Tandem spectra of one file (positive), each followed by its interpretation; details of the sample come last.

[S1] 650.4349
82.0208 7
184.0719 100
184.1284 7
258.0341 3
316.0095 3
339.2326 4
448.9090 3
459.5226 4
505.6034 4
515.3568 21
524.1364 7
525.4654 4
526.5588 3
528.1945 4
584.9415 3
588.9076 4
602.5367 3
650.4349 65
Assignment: Ion formula probably C33H65NO9P+. This scan alone may not settle the call. Confidence 0.75. It comes off at 2.3 min.
Peak assignments: 650.4349 C33H65NO9P+ precursor | 184.0719 C9H12O4+•

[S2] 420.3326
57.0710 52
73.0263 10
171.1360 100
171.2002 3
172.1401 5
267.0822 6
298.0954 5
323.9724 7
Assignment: Ion formula probably C22H46NO6+. This scan alone may not settle the call. Some main peaks are unassigned, so the spectrum may be mixed. It comes off at 2.3 min.

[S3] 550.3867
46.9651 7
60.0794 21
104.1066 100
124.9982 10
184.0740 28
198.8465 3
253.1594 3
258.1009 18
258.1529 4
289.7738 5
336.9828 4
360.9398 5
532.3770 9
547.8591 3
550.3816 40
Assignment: Probably LPC 20:1, C28H56NO7P, as [M+H]+. Confidence 0.77. It comes off at 2.3 min.
Peak assignments: 550.3816 C28H57NO7P+ precursor | 532.3770 C28H55NO6P+ (H2O lost) | 258.1009 C12H19O4P+• | 184.0740 C5H15NO4P+ | 104.1066 C5H14NO+

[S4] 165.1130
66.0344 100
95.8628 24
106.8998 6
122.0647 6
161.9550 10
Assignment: Ion formula probably C8H13N4+. Confidence 0.54. It comes off at 2.4 min.
Possible structures for C8H12N4 [M+H]+ (probability): 0.34 Pyrimidinylpiperazine, c1cnc(N2CCNCC2)nc1 | 0.66 other
Peak assignments: 66.0344 C4H4N+ (C4H9N3 lost)

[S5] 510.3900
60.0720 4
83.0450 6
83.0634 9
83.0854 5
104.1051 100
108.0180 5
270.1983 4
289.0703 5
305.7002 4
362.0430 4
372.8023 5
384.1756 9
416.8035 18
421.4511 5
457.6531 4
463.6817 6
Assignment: Composition C26H57NO6P+; not identified further. This scan alone may not settle the call. Some main peaks are unassigned, so the spectrum may be mixed. It comes off at 2.5 min.

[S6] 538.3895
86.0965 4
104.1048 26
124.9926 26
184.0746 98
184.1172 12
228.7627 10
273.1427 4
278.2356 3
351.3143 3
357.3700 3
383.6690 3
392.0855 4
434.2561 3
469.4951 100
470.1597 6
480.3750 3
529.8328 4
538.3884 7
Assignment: Ion formula probably C27H57NO7P+. This scan alone may not settle the call. Some main peaks are unassigned, so the spectrum may be mixed. It comes off at 2.6 min.

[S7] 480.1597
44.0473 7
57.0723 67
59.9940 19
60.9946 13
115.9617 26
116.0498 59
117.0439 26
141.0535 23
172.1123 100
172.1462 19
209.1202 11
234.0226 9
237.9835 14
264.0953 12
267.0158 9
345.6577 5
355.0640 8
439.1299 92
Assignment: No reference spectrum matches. No confident formula. Fragments with one fitting formula: 172.1123 C12H14N+, 117.0439 C7H5N2+, 116.0498 C8H6N+. It comes off at 2.8 min.

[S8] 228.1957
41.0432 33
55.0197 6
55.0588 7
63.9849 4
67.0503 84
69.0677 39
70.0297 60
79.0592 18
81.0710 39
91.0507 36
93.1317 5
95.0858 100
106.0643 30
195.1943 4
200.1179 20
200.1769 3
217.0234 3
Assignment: Composition C13H26NO2+; not identified further. Some main peaks are unassigned, so the spectrum may be mixed. It comes off at 2.8 min.

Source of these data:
Species: Mus musculus
Preparation in this study: Plasma lipidomics by CSH column LC-QTOF (Agilent 6530B), positive mode, MS/MS of pooled samples.
Study design: Plasma from NOD mice that progressed to type 1 diabetes or stayed non-diabetic was profiled by metabolomics and lipidomics to find biomarkers of beta-cell destruction and disease progression.
This injection: health: diabetic; method: CSH lipidomics, positive mode, MS/MS, Agilent 6530B QTOF; strain: NOD; material: plasma
Study: Metabolomics Workbench ST000075 - GNPS - Combined Metabolomics and Lipidomics of Type 1 Diabetes (QTOF)
Tags: Metabolomics Workbench, ST000075, biomarker study
Accession: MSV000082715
